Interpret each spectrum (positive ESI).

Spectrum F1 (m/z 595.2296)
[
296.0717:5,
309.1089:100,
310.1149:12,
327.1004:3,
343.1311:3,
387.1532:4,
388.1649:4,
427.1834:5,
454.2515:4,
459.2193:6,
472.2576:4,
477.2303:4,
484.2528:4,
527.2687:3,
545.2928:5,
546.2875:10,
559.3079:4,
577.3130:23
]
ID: Likely formula C17H18O4 ([2M+Na]+, ion C34H36NaO8+). Another ion of the same compound would help confirm this. Confidence 0.73. RT 3.4 min.
Peak assignments: 427.1834 C26H28NaO4+

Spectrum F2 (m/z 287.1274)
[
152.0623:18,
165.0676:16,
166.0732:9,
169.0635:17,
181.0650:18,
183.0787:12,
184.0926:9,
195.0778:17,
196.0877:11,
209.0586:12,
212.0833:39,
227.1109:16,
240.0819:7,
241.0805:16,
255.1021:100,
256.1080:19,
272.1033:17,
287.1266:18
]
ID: Likely formula C17H18O4 ([M+H]+, ion C17H19O4+). Confidence 0.75. RT 3.4 min.
Peak assignments: 169.0635 C12H9O+ | 181.0650 C13H9O+ | 183.0787 C13H11O+ | 209.0586 C14H9O2+ loss of C3H10O2 | 255.1021 C16H15O3+ loss of CH4O | 287.1266 precursor

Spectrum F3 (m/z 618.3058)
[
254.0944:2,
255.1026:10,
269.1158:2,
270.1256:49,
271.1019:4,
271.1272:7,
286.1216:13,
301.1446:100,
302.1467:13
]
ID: Ion formula probably C36H44NO8+. Confidence 0.71. RT 3.7 min.
Peak assignments: 255.1026 C16H15O3+ | 286.1216 C20H16NO+ | 301.1446 C18H21O4+

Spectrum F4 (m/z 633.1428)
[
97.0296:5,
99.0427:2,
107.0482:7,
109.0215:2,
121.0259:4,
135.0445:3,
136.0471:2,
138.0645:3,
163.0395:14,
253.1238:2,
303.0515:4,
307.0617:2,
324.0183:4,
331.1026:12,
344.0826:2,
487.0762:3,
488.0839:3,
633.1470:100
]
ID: [M+Na]+ of C27H30O16; a weak lead is RUTIN, CC1OC(OCC2OC(Oc3c(-c4ccc(O)c(O)c4)oc4cc(O)cc(O)c4c3=O)C(O)C(O)C2O)C(O)C(O)C1O or something close to it. Class: Flavonoids. Confidence 0.66. RT 2.1 min.
Peak assignments: 97.0296 C5H5O2+ | 121.0259 C5H6NaO2+ | 135.0445 C8H7O2+ | 163.0395 C9H7O3+ | 253.1238 C17H17O2+ | 303.0515 C15H11O7+ | 487.0762 C19H19O15+ | 633.1470 precursor
Ranked candidates for C27H30O16 [M+Na]+: RUTIN, CC1OC(OCC2OC(Oc3c(-c4ccc(O)c(O)c4)oc4cc(O)cc(O)c4c3=O)C(O)C(O)C2O)C(O)C(O)C1O, p=0.30 | CC1OC(OCC2OC(Oc3c(-c4ccc(O)c(O)c4)oc4c(O)cc(O)cc4c3=O)C(O)C(O)C2O)C(O)C(O)C1O, p=0.04 | something else, p=0.66

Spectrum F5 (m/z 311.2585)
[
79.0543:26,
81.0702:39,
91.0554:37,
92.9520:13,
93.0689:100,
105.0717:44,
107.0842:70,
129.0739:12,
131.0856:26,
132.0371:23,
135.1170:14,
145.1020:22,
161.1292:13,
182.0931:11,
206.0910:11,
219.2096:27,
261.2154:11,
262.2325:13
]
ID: Ion formula probably C19H35O3+. Confidence 0.53. RT 3.8 min.
Peak assignments: 79.0543 C6H7+ | 81.0702 C6H9+ | 91.0554 C7H7+ | 93.0689 C7H9+ | 105.0717 C8H9+ | 107.0842 C8H11+ | 131.0856 C10H11+ | 135.1170 C10H15+ | 145.1020 C11H13+ | 219.2096 C16H27+ loss of C3H8O3

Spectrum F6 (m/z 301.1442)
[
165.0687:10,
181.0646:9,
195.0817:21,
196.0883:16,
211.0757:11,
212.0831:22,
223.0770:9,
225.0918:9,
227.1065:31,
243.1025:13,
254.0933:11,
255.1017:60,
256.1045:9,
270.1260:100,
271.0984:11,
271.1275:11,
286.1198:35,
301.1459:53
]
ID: [M+H]+ of C18H20O4; a weak lead is 2,3,5,7-tetramethoxy-9,10-dihydrophenanthrene, COc1cc2c(c(OC)c1)-c1cc(OC)c(OC)cc1CC2 or something close to it. Class: Phenanthrenes and derivatives. Confidence 0.50. RT 3.6 min.
Peak assignments: 165.0687 C13H9+ | 181.0646 C13H9O+ | 195.0817 C14H11O+ | 211.0757 C14H11O2+ loss of C4H10O2 | 223.0770 C15H11O2+ loss of C3H10O2 | 225.0918 C15H13O2+ loss of C3H8O2 | 227.1065 C15H15O2+ loss of C3H6O2 | 243.1025 C15H15O3+ loss of C3H6O | 255.1017 C16H15O3+ loss of C2H6O | 271.0984 C16H15O4+ loss of C2H6 | 301.1459 precursor
Ranked candidates for C18H20O4 [M+H]+: 2,3,5,7-tetramethoxy-9,10-dihydrophenanthrene, COc1cc2c(c(OC)c1)-c1cc(OC)c(OC)cc1CC2, p=0.32 | 2,3,6,7-tetramethoxy-9,10-dihydroanthracene, COc1cc2c(cc1OC)Cc1cc(OC)c(OC)cc1C2, p=0.05 | something else, p=0.63

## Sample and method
MS platform: Maxis II HD Bruker q-TOF
Study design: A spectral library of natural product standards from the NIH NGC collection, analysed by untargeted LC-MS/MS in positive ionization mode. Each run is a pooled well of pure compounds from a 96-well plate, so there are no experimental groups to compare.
Material: 6-(3-hydroxybutan-2-yl)-5-(hydroxymethyl)-4-methoxypyran-2-one
Run type: standard
Dataset: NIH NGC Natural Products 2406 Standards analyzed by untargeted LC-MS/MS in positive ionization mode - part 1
